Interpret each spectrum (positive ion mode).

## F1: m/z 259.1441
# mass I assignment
81.0701 11 C6H9+ (loss of C9H10N2O2)
93.0701 11 C7H9+ (loss of C8H10N2O2)
95.0857 23 C7H11+ (loss of C8H8N2O2)
111.0805 19 C7H11O+ (loss of C8H8N2O)
113.0598 29 C6H9O2+ (loss of C9H10N2)
122.0603 17 C7H8NO+ (loss of C8H11NO)
123.0807 16 C8H11O+ (loss of C7H8N2O)
141.0912 28 C8H13O2+ (loss of C7H6N2)
212.1648 13
214.1232 13 C14H16NO+ (loss of CH3NO)
223.1330 18
223.1691 16
231.1491 70 C14H19N2O+ (loss of CO)
259.1441 100 precursor
-> Tentative composition C15H19N2O2+. This spectrum alone may not be enough to confirm it. Estimated probability 0.71. Eluted at 3.5 min.

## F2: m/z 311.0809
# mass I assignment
91.0543 4 C7H7+
92.0495 14 C6H6N+
108.0445 26 C6H6NO+
120.0891 6
141.0702 58
142.0735 100
143.0768 54
155.0691 5
156.0115 57 C6H6NO2S+ (loss of C6H9N3O2)
156.0768 60 C6H10N3O2+ (loss of C6H5NO2S)
157.0801 4
218.0231 10 C6H8N3O4S+ (loss of C6H7N)
245.1034 15 C12H13N4O2+ (loss of H2O2S)
311.0810 83 precursor
-> Likely Sulfadimethoxine, COc1cc(NS(=O)(=O)c2ccc(N)cc2)nc(OC)n1 (C12H14N4O4S, [M+H]+). Estimated probability 0.76. Eluted at 3.4 min.
Ranked candidates for C12H14N4O4S [M+H]+: Sulfadimethoxine, COc1cc(NS(=O)(=O)c2ccc(N)cc2)nc(OC)n1 76%; sulphamoprine, COc1cc(OC)nc(NS(=O)(=O)c2ccc(N)cc2)n1 11%; Sulfadoxine, COc1ncnc(NS(=O)(=O)c2ccc(N)cc2)c1OC 8%; other 5%

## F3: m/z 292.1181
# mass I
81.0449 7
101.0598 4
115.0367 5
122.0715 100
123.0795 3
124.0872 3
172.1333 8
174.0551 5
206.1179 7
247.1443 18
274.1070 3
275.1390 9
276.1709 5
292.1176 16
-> Low-mass fragments fit 122.0715 C6H8N3+, 81.0449 C4H5N2+. No formula scored well. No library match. Eluted at 2.2 min.

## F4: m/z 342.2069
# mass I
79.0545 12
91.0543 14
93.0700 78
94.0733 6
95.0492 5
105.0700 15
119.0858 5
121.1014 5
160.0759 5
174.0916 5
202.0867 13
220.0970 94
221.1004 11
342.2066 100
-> Tentative formulas, best first: C21H28NO3+ (86% of fragment height). If right, neutral C21H27NO3, [M+H]+. Assuming C21H28NO3+: fragments: 220.0970 C12H14NO3+, 202.0867 C12H12NO2+, 174.0916 C11H12NO+, 160.0759 C10H10NO+, 121.1014 C9H13+, 119.0858 C9H11+, 105.0700 C8H9+, 95.0492 C6H7O+, 93.0700 C7H9+, 91.0543 C7H7+, 79.0545 C6H7+. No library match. Eluted at 3.2 min.

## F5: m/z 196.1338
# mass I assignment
73.0288 21 C3H5O2+ (loss of C8H13N)
89.0598 18
97.0649 14 C6H9O+ (loss of C5H9NO)
107.0857 15 C8H11+ (loss of C3H7NO2)
109.0649 14 C7H9O+ (loss of C4H9NO)
123.0806 13 C8H11O+ (loss of C3H7NO)
133.1016 16 C10H13+ (loss of CH5NO2)
136.0762 21 C8H10NO+ (loss of C3H8O)
137.0965 27 C9H13O+ (loss of C2H5NO)
151.0393 23
151.0755 23 C9H11O2+ (loss of C2H7N)
179.0708 14
179.1072 16 C11H15O2+ (loss of NH3)
196.1337 100 precursor
-> Tentative composition C11H18NO2+. Estimated probability 0.88. Eluted at 2.5 min.

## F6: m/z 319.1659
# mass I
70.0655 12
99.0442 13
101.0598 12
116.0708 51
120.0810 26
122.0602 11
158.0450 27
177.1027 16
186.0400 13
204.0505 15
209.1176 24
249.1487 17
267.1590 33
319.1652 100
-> Low-mass fragments fit 158.0450 C6H8NO4+, 122.0602 C7H8NO+, 120.0810 C8H10N+, 116.0708 C5H10NO2+, 101.0598 C5H9O2+, 99.0442 C5H7O2+, 70.0655 C4H8N+. Tentative formulas, best first: C17H23N2O4+ (90% of fragment height). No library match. Eluted at 2.4 min.

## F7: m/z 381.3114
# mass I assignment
72.0811 100 C4H10N+
81.0701 28 C6H9+
85.0649 24 C5H9O+
89.1075 68 C4H13N2+
95.0858 45 C7H11+
97.0649 23 C6H9O+
99.0442 38 C5H7O2+
109.0651 20 C7H9O+
121.1014 21 C9H13+
123.0417 22
123.0806 30 C8H11O+
259.1331 55
319.1902 21
363.3008 23 C22H39N2O2+ (loss of H2O)
-> Tentative composition C22H41N2O3+. Estimated probability 0.80. Eluted at 3.7 min.

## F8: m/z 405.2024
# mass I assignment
67.0546 25 C5H7+
81.0701 17 C6H9+
91.0543 57 C7H7+
95.0493 13 C6H7O+
107.0857 13 C8H11+
109.1014 41 C8H13+
117.0700 18 C9H9+
119.0857 100 C9H11+
120.0891 12
137.0965 41 C9H13O+
145.0652 12 C10H9O+
161.0598 25 C10H9O2+
166.1227 18 C10H16NO+
173.0599 35 C11H9O2+
-> Tentative composition C21H29N2O6+. Estimated probability 0.55. Eluted at 3.2 min.

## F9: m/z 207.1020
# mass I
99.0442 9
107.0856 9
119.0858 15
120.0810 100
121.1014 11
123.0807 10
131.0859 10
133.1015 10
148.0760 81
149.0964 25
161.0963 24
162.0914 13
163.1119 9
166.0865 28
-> Precursor loses CH2O2 to 161.0963, C2H2O3 to 133.1015, C3H2O3 to 121.1014. Low-mass fragments fit 163.1119 C11H15O+, 149.0964 C10H13O+, 133.1015 C10H13+, 131.0859 C10H11+, 123.0807 C8H11O+, 121.1014 C9H13+, 119.0858 C9H11+, 107.0856 C8H11+, 99.0442 C5H7O2+. No formula scored well. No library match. Eluted at 2.7 min.

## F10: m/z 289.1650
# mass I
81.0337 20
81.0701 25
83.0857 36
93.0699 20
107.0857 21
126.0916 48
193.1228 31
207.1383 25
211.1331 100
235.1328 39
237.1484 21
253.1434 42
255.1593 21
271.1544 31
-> Precursor loses H2O to 271.1544, 2 H2O to 253.1434, 3 H2O to 235.1328. Low-mass fragments fit 126.0916 C7H12NO+, 107.0857 C8H11+, 93.0699 C7H9+, 83.0857 C6H11+, 81.0701 C6H9+, 81.0337 C5H5O+. No formula scored well. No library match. Eluted at 3.0 min.

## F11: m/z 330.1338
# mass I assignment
125.0600 11 C7H9O2+
133.0651 12 C9H9O+ (loss of C9H11NO4)
136.0397 32 C7H6NO2+ (loss of C11H14O3)
141.0703 50 C11H9+ (loss of C7H11NO5)
142.0736 49
144.1387 15
149.0599 10 C9H9O2+ (loss of C9H11NO3)
154.0500 11 C7H8NO3+ (loss of C11H12O2)
169.0861 12 C9H13O3+ (loss of C9H7NO2)
209.1176 100 C12H17O3+ (loss of C6H3NO2)
210.1209 14
277.1803 10
295.1907 59
296.1945 11
-> Tentative composition C18H20NO5+. Estimated probability 0.59. Eluted at 3.6 min.

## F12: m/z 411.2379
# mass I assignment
81.0701 33 C6H9+
87.0442 27 C4H7O2+
93.0700 38 C7H9+
95.0856 26 C7H11+
107.0857 36 C8H11+
133.0652 48 C9H9O+
133.1015 30 C10H13+
145.0651 27 C10H9O+
147.0806 38 C10H11O+
151.0393 41 C8H7O3+
161.0962 27 C11H13O+
313.1802 33 C20H25O3+ (loss of C2H10O4)
339.1958 81 C22H27O3+ (loss of H8O4)
341.1748 100 C21H25O4+ (loss of CH10O3)
-> Likely formula C22H34O7 ([M+H]+, ion C22H35O7+). Estimated probability 0.90. Eluted at 4.1 min.

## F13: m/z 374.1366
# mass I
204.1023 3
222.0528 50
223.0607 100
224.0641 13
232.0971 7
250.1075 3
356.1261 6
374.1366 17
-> Tentative formulas, best first: C16H25NO7P+ (89% of fragment height); C21H21NNaO4+ (89% of fragment height). If right, neutral C16H24NO7P, [M+H]+. Assuming C16H25NO7P+: main product ions: 356.1261 C16H23NO6P+, 232.0971 C13H14NO3+, 222.0528 C7H13NO5P+. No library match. Eluted at 3.5 min.

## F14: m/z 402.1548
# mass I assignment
67.0546 26 C5H7+
68.0498 26 C4H6N+
93.0701 18 C7H9+
95.0856 73 C7H11+
105.0701 35 C8H9+
107.0856 18 C8H11+
109.0649 20 C7H9O+
123.0807 100 C8H11O+
133.0651 25 C9H9O+
145.0652 25 C10H9O+
151.0755 35 C9H11O2+
161.0598 42 C10H9O2+
173.0600 33 C11H9O2+
180.1022 44 C10H14NO2+
-> Tentative composition C21H24NO7+. This ion alone may not settle the call. Estimated probability 0.78. Eluted at 3.3 min.

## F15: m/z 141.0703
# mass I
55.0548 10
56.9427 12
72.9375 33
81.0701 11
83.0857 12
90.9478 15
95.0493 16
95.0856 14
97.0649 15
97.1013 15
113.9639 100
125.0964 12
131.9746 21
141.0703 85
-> No formula scored well. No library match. Eluted at 2.5 min.

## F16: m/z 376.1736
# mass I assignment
70.0655 42 C4H8N+
72.0811 14 C4H10N+
86.0966 35 C5H12N+
104.0527 9
116.0708 18 C5H10NO2+
120.0811 14 C8H10N+
137.0598 10 C8H9O2+
159.0919 12
185.1650 10
200.1280 11 C10H18NO3+ (loss of C8H9NaO3)
213.1606 12
263.1396 18
323.1970 17
376.1726 100 precursor
-> Likely formula C18H27NO6 ([M+Na]+, ion C18H27NNaO6+). This ion alone may not settle the call. Estimated probability 0.84. Eluted at 2.4 min.

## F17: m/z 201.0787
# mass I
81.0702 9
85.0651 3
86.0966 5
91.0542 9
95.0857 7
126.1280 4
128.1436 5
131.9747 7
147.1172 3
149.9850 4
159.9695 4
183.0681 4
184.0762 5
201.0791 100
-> Precursor loses H2O to 183.0681. Low-mass fragments fit 95.0857 C7H11+, 91.0542 C7H7+, 86.0966 C5H12N+, 85.0651 C5H9O+, 81.0702 C6H9+. Tentative formulas, best first: C9H14ClN2O+ (61% of fragment height). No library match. Eluted at 3.5 min.

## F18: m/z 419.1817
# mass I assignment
67.0546 16 C5H7+
68.0498 32 C4H6N+
89.0598 14 C4H9O2+
95.0493 13 C6H7O+
95.0856 47 C7H11+
105.0701 32 C8H9+
109.0651 14 C7H9O+
123.0807 100 C8H11O+
133.0652 20 C9H9O+
145.0652 19 C10H9O+
151.0756 40 C9H11O2+
161.0598 51 C10H9O2+
173.0601 51 C11H9O2+
180.1022 49 C10H14NO2+
-> Tentative composition C21H27N2O7+. Estimated probability 0.81. Eluted at 3.3 min.
Ranked candidates for C21H26N2O7 [M+H]+: CC(=O)C(Cc1ccccc1)NC(=O)COC(=O)CC1C(=O)CC(C)C1C[N+](=O)[O-] 21%; CC(C)C(=O)Nc1ccc(C(=O)COC(=O)CC2C(=O)CC(C)C2C[N+](=O)[O-])cc1 5%; other 74%

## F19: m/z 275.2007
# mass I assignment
81.0701 20 C6H9+ (loss of C12H18O2)
93.0699 15 C7H9+ (loss of C11H18O2)
95.0856 16 C7H11+ (loss of C11H16O2)
99.0441 94 C5H7O2+ (loss of C13H20)
105.0701 22 C8H9+ (loss of C10H18O2)
107.0856 13 C8H11+ (loss of C10H16O2)
119.0858 22 C9H11+ (loss of C9H16O2)
125.0965 15 C8H13O+ (loss of C10H14O)
133.0499 14
133.1015 33 C10H13+ (loss of C8H14O2)
145.1015 13 C11H13+ (loss of C7H14O2)
147.1172 20 C11H15+ (loss of C7H12O2)
157.0497 100
275.2006 69 precursor
-> Composition C18H27O2+; not identified further. Estimated probability 1.00. Eluted at 3.7 min.

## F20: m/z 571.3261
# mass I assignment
58.0418 13
73.0287 50 C3H5O2+
73.0651 8 C4H9O+
80.0547 24
87.0442 25 C4H7O2+
89.0598 100
102.0677 22
124.0810 11
133.0862 49
146.0940 10 C8H13NNa+
155.0992 7
177.1124 17
199.1261 6
221.1385 8
-> Likely formula C32H44N4O4 ([M+Na]+, ion C32H44N4NaO4+). This ion alone may not settle the call. Estimated probability 0.79. Eluted at 3.7 min.

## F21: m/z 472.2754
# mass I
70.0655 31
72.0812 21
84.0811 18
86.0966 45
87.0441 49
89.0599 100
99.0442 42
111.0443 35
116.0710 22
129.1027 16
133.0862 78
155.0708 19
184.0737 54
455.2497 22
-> Precursor loses NH3 to 455.2497. Low-mass fragments fit 155.0708 C8H11O3+, 133.0862 C6H13O3+, 129.1027 C6H13N2O+, 116.0710 C5H10NO2+, 111.0443 C6H7O2+, 99.0442 C5H7O2+, 89.0599 C4H9O2+, 87.0441 C4H7O2+, 86.0966 C5H12N+, 84.0811 C5H10N+, 72.0812 C4H10N+, 70.0655 C4H8N+. No formula scored well. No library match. Eluted at 2.5 min.

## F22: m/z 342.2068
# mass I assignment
67.0546 11 C5H7+
86.0966 13 C5H12N+
91.0543 48 C7H7+
93.0700 6 C7H9+
116.0708 13 C5H10NO2+
117.0701 12 C9H9+
119.0858 68 C9H11+
120.0892 6
129.0702 46 C10H9+
157.0650 100 C11H9O+ (loss of C10H19NO2)
158.0683 12
175.0757 33 C11H11O2+ (loss of C10H17NO)
204.1022 10 C12H14NO2+ (loss of C9H14O)
342.2068 62 precursor
-> Tentative composition C21H28NO3+. Estimated probability 0.65. Eluted at 2.5 min.

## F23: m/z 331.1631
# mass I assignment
86.0966 6 C5H12N+
93.0700 4 C7H9+
99.0442 5 C5H7O2+
109.0650 4 C7H9O+
125.0598 4 C7H9O2+
149.0600 14 C9H9O2+ (loss of C7H15N2NaO2)
153.0912 4 C9H13O2+ (loss of C7H11N2NaO2)
173.0965 4 C12H13O+ (loss of C4H11N2NaO3)
191.1070 4 C12H15O2+ (loss of C4H9N2NaO2)
209.1176 6 C12H17O3+ (loss of C4H7N2NaO)
219.1018 4 C13H15O3+ (loss of C3H9N2NaO)
237.1124 8 C13H17O4+ (loss of C3H7N2Na)
279.1595 4 C16H23O4+ (loss of HN2Na)
331.1630 100 precursor
-> Tentative composition C16H24N2NaO4+. This ion alone may not settle the call. Estimated probability 0.50. Eluted at 3.0 min.

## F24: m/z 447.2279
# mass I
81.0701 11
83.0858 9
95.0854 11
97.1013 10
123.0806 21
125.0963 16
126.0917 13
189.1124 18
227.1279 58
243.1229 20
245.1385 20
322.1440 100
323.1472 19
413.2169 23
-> Low-mass fragments fit 126.0917 C7H12NO+, 125.0963 C8H13O+, 123.0806 C8H11O+, 97.1013 C7H13+, 95.0854 C7H11+, 83.0858 C6H11+, 81.0701 C6H9+. No formula scored well. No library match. Eluted at 3.8 min.

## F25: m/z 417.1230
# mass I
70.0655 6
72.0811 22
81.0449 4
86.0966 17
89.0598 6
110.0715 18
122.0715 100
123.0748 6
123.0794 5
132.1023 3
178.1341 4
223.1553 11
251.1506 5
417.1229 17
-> Tentative formulas, best first: C19H21N4O5S+ (93% of fragment height). If right, neutral C19H20N4O5S, [M+H]+. Assuming C19H21N4O5S+: fragments: 122.0715 C6H8N3+, 110.0715 C5H8N3+, 86.0966 C5H12N+, 72.0811 C4H10N+, 70.0655 C4H8N+. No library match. Eluted at 2.3 min.

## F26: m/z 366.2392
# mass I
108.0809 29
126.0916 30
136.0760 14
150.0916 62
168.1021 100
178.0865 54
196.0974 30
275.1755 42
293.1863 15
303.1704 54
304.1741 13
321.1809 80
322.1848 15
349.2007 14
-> Precursor loses C2H7N to 321.1809, C3H9NO2 to 275.1755. Tentative formulas, best first: C19H32N3O4+ (87% of fragment height). If right, neutral C19H31N3O4, [M+H]+. Assuming C19H32N3O4+: peaks explained: 321.1809 C17H25N2O4+, 303.1704 C17H23N2O3+, 293.1863 C16H25N2O3+, 275.1755 C16H23N2O2+, 196.0974 C10H14NO3+, 178.0865 C10H12NO2+, 168.1021 C9H14NO2+, 150.0916 C9H12NO+, 136.0760 C8H10NO+, 126.0916 C7H12NO+, 108.0809 C7H10N+. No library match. Eluted at 3.3 min.

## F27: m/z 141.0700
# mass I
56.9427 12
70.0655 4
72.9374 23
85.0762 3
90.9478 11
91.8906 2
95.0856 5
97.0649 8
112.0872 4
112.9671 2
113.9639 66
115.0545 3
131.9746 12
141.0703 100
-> No formula scored well. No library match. Eluted at 3.4 min.

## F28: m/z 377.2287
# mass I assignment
70.0655 85 C4H8N+
72.0811 22 C4H10N+
84.0809 20 C5H10N+
86.0966 61 C5H12N+
116.0708 20 C5H10NO2+
119.0858 21 C9H11+
136.0762 29 C8H10NO+
164.1073 39 C10H14NO+
200.1286 44 C10H18NO3+ (loss of C7H15NO4)
215.1392 67 C10H19N2O3+ (loss of C7H14O4)
233.1306 22
301.0704 26
323.1970 100 C17H27N2O4+ (loss of 3 H2O)
324.2003 22
-> Tentative composition C17H33N2O7+. This spectrum alone may not be enough to confirm it. Estimated probability 0.52. Eluted at 2.2 min.

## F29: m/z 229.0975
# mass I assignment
70.0655 9 C4H8N+ (loss of C9H5NO2)
95.0493 24 C6H7O+ (loss of C7H6N2O)
99.0442 33 C5H7O2+ (loss of C8H6N2)
109.0650 11 C7H9O+ (loss of C6H4N2O)
130.0655 15 C9H8N+ (loss of C4H5NO2)
146.0604 12 C9H8NO+ (loss of C4H5NO)
153.0912 12
158.0966 100 C11H12N+ (loss of C2HNO2)
168.0810 16 C12H10N+ (loss of CH3NO2)
169.1225 11
183.0921 24 C12H11N2+ (loss of CH2O2)
188.0710 33 C11H10NO2+ (loss of C2H3N)
214.0866 30
229.0973 34 precursor
-> Tentative composition C13H13N2O2+. A better scan would help confirm this. Estimated probability 0.88. Eluted at 2.4 min.

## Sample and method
Organism or sample type: Homo sapiens
Acquired on: Q Exactive
Study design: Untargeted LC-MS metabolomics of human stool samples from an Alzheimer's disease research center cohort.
Material: stool
Dataset: U19 Stanford ADRC Samples
Tags: metabolomics, stool samples
Repository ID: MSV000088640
